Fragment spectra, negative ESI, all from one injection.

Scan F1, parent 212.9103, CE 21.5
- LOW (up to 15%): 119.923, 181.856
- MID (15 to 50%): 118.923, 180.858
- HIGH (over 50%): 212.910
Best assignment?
Likely inorganic or metal-containing ion. Observed at 31.8 min.

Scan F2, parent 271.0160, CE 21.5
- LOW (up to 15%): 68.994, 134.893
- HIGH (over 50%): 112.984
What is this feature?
Likely inorganic or metal-containing ion. Observed at 31.8 min.

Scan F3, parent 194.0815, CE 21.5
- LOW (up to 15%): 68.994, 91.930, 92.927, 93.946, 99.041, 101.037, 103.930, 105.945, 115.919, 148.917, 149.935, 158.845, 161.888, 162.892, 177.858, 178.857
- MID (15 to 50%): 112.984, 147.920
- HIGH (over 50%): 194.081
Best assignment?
Likely inorganic or metal-containing ion. A better scan would help confirm this. The spectrum may be mixed. Observed at 31.8 min.

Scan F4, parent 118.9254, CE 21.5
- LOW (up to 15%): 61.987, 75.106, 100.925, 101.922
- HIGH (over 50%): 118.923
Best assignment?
Likely inorganic or metal-containing ion. The spectrum may be mixed. Observed at 31.8 min.

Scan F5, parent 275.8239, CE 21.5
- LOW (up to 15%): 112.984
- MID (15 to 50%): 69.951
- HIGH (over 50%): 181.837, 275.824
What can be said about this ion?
Likely inorganic or metal-containing ion. A better scan would help confirm this. Observed at 31.8 min.

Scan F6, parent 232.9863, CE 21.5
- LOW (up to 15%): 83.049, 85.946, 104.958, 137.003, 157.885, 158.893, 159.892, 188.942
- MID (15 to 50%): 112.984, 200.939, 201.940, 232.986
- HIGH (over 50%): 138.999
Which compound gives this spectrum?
Likely inorganic or metal-containing ion. The spectrum may be mixed. Observed at 31.8 min.

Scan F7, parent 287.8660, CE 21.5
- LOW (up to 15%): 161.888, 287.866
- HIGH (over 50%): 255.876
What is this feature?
Likely inorganic or metal-containing ion. A better scan would help confirm this. Observed at 31.8 min.

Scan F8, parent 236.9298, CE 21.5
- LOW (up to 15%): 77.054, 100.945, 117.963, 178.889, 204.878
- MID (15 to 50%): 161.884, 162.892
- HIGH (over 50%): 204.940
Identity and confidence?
Likely inorganic or metal-containing ion. Observed at 31.8 min.

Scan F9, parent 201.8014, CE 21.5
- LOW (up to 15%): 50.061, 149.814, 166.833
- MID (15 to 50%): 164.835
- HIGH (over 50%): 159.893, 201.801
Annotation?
Likely inorganic or metal-containing ion. Observed at 31.8 min.

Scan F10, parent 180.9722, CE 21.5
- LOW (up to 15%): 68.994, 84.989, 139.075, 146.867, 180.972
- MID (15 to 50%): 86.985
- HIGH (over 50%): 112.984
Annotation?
Likely inorganic or metal-containing ion. The spectrum may be mixed. Observed at 31.8 min.

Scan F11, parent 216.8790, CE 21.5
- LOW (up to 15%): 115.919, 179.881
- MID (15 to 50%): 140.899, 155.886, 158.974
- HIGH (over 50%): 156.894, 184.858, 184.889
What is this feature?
Likely inorganic or metal-containing ion. Observed at 31.8 min.

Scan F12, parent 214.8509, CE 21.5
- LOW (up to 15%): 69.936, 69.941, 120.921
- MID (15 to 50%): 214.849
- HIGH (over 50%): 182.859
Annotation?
Likely inorganic or metal-containing ion. A better scan would help confirm this. The spectrum may be mixed. Observed at 31.8 min.

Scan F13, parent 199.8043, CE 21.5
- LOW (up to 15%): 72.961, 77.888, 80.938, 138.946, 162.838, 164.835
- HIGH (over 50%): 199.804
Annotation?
Likely inorganic or metal-containing ion. A better scan would help confirm this. Observed at 31.8 min.

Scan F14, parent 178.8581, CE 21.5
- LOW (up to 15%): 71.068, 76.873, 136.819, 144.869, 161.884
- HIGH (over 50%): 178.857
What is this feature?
Likely inorganic or metal-containing ion. Observed at 31.8 min.

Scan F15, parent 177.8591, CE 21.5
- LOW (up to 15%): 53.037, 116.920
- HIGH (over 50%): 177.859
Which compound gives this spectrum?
Likely inorganic or metal-containing ion. A better scan would help confirm this. Observed at 31.8 min.

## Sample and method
Sample origin: Solanum lycopersicum
Mass spectrometer: Thermo Q Exactive Plus Orbitrap
Preparation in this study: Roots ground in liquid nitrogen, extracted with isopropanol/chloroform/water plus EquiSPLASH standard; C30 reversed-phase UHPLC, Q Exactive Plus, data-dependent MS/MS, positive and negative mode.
Run details: treatment: hypoxia (48 h waterlogging); material: roots; extract: isopropanol/chloroform/methanol lipid extraction; strain: Moneymaker; method: C30 reversed phase, negative mode
Title: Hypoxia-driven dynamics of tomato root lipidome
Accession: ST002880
